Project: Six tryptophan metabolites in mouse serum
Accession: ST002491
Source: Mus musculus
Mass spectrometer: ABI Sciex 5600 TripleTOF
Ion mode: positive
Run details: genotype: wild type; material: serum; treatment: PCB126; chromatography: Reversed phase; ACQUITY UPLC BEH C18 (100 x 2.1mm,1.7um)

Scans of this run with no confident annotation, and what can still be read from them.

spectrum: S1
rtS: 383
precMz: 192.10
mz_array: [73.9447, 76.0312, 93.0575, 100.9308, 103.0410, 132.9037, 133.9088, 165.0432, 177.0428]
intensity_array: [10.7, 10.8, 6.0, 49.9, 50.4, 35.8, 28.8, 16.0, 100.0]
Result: Reads as inorganic or metal-containing ion. A better scan would help confirm this.

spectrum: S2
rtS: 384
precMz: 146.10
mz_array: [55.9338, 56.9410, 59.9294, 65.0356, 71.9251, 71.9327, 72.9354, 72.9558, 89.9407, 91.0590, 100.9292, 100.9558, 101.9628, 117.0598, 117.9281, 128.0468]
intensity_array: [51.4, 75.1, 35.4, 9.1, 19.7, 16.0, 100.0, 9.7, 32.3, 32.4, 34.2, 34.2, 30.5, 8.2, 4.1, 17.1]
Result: Reads as inorganic or metal-containing ion.

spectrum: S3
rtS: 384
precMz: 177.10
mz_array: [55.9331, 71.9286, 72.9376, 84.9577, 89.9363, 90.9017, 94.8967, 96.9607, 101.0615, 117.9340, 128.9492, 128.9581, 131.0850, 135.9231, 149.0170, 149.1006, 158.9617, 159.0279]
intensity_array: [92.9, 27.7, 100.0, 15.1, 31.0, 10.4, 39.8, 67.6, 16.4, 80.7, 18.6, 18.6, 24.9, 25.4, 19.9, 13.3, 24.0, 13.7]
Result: Reads as inorganic or metal-containing ion.

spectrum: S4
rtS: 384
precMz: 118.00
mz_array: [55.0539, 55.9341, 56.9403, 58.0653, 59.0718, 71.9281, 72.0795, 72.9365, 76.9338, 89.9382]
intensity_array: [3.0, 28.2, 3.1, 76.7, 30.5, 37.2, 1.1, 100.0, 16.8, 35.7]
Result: Reads as inorganic or metal-containing ion.

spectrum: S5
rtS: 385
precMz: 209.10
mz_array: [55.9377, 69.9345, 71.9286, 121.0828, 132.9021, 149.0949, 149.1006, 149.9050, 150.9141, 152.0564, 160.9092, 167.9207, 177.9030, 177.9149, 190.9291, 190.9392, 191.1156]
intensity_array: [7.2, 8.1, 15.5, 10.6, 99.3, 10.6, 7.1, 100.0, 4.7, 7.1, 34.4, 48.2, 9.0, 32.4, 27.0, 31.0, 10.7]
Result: Reads as inorganic or metal-containing ion.

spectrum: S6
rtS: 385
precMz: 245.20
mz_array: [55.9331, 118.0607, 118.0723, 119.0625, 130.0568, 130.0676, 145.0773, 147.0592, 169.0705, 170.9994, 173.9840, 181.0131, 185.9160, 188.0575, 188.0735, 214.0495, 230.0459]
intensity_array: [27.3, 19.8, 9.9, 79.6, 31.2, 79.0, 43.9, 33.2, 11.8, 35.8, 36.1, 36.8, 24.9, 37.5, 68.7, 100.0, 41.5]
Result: Reads as inorganic or metal-containing ion. A better scan would help confirm this.

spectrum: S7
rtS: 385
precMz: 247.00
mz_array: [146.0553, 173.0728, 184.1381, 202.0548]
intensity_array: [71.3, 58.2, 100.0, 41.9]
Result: Reads as inorganic or metal-containing ion. A better scan would help confirm this.

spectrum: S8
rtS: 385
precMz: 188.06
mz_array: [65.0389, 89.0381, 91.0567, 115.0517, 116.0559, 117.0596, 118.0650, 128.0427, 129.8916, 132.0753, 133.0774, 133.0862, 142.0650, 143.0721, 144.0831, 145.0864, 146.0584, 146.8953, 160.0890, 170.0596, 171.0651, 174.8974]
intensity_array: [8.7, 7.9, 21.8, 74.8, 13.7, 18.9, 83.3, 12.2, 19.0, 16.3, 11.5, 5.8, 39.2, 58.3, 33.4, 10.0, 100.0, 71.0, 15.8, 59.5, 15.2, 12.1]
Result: Reads as inorganic or metal-containing ion. A better scan would help confirm this.

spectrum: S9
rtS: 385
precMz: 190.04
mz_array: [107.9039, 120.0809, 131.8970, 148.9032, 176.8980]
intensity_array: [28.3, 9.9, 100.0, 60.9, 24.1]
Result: Reads as inorganic or metal-containing ion. A better scan would help confirm this.

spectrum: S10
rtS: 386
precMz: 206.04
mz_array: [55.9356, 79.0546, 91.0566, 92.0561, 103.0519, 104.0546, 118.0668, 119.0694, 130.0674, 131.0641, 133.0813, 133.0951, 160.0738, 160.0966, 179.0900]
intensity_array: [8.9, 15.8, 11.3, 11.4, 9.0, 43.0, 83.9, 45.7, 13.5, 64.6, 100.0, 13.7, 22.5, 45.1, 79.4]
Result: Formula: undetermined. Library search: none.

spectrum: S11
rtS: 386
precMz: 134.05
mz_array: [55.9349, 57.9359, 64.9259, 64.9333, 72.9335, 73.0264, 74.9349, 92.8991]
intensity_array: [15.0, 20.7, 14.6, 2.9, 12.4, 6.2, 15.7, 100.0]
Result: Reads as inorganic or metal-containing ion. The spectrum may be mixed.

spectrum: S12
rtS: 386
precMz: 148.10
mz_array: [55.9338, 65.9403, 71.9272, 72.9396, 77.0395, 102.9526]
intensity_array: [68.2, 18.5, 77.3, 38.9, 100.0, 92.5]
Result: Reads as inorganic or metal-containing ion.

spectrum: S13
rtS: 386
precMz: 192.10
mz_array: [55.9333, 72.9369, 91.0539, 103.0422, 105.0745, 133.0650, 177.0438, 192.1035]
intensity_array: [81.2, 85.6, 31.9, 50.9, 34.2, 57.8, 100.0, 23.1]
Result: Reads as inorganic or metal-containing ion. A better scan would help confirm this.

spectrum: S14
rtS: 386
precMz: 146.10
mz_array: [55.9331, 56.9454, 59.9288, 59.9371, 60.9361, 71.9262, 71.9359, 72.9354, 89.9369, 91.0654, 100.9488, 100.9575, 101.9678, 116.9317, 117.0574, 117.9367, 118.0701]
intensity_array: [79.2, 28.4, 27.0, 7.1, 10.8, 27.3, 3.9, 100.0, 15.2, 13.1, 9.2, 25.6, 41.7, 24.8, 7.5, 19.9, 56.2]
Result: Reads as inorganic or metal-containing ion.

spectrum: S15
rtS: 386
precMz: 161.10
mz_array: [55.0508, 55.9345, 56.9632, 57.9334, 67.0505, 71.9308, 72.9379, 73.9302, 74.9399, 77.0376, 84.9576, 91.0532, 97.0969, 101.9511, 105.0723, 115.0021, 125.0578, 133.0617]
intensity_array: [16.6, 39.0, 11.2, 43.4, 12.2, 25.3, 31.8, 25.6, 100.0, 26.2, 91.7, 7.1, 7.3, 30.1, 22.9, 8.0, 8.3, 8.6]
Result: Reads as inorganic or metal-containing ion. A better scan would help confirm this.

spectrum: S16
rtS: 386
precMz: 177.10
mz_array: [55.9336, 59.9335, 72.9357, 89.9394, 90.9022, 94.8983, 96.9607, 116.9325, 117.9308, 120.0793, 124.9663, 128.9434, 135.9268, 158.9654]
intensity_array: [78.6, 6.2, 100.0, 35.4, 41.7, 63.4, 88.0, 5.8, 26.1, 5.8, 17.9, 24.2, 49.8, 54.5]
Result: Reads as inorganic or metal-containing ion. A better scan would help confirm this.

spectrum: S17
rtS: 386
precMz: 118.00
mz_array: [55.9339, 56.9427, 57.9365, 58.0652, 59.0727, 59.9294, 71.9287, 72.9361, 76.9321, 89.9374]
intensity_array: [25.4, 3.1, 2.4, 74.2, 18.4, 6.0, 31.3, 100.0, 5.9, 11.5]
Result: Reads as inorganic or metal-containing ion.

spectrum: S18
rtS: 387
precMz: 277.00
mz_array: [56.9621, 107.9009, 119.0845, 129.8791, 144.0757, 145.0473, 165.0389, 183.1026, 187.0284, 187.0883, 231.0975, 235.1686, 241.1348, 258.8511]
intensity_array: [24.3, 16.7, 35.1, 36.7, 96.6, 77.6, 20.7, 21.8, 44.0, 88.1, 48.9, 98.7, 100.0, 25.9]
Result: Reads as inorganic or metal-containing ion. A better scan would help confirm this.

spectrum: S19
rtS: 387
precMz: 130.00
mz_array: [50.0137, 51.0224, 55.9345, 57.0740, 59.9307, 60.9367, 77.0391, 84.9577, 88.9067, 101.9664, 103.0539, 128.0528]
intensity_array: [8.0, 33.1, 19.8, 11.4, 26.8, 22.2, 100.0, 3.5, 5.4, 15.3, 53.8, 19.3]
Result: Reads as inorganic or metal-containing ion. A better scan would help confirm this.

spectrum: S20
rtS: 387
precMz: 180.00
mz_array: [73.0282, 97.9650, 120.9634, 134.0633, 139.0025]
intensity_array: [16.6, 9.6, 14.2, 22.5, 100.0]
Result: Reads as inorganic or metal-containing ion. A better scan would help confirm this.

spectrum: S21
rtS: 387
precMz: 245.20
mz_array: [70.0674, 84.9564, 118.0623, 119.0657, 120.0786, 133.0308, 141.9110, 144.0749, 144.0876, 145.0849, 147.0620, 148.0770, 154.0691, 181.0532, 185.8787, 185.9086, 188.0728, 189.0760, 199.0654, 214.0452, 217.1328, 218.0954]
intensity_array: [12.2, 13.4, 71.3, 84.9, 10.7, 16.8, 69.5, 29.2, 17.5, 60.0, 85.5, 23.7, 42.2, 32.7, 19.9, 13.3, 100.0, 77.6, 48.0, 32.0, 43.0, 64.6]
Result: Reads as inorganic or metal-containing ion. A better scan would help confirm this.

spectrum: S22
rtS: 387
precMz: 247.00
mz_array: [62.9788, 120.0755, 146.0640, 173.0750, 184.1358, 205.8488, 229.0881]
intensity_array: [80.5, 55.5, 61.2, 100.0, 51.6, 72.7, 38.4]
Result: Reads as inorganic or metal-containing ion. A better scan would help confirm this.
